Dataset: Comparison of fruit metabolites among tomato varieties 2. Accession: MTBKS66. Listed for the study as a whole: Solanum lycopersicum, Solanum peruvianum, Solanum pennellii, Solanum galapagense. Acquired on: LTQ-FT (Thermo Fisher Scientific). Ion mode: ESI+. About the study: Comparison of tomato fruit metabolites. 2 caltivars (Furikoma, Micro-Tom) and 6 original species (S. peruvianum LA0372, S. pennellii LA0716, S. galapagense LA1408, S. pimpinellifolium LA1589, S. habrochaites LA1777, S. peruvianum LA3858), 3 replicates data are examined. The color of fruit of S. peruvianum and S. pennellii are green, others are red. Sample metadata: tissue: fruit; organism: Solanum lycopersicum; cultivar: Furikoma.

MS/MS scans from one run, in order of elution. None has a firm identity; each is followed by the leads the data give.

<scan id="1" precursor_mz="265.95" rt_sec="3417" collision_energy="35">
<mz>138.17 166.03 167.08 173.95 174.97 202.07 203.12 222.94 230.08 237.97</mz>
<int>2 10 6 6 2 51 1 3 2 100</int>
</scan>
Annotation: Likely inorganic or metal-containing ion. This scan alone may not settle the call. Estimated probability 0.78.

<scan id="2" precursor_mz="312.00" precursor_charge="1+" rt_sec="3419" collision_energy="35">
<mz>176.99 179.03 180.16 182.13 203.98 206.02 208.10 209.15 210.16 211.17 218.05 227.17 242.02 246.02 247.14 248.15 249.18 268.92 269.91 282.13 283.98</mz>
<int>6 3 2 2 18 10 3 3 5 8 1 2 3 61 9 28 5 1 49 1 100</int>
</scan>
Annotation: Likely inorganic or metal-containing ion. This scan alone may not settle the call. Estimated probability 0.78.

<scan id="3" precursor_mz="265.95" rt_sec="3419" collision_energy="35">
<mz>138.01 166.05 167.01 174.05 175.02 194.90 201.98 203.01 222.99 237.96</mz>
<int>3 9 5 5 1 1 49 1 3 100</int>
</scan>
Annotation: Likely inorganic or metal-containing ion. This scan alone may not settle the call. Estimated probability 0.78.

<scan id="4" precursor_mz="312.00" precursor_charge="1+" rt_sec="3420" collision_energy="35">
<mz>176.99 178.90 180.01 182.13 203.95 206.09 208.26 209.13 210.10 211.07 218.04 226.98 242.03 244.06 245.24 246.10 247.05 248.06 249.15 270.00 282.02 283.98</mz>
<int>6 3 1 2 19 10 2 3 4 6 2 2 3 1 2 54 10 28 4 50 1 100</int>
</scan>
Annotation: Likely inorganic or metal-containing ion. This scan alone may not settle the call. Estimated probability 0.78.

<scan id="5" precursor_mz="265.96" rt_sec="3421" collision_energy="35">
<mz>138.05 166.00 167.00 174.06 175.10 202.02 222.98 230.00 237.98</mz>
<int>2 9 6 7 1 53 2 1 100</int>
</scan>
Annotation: Likely inorganic or metal-containing ion. This scan alone may not settle the call. Estimated probability 0.78.
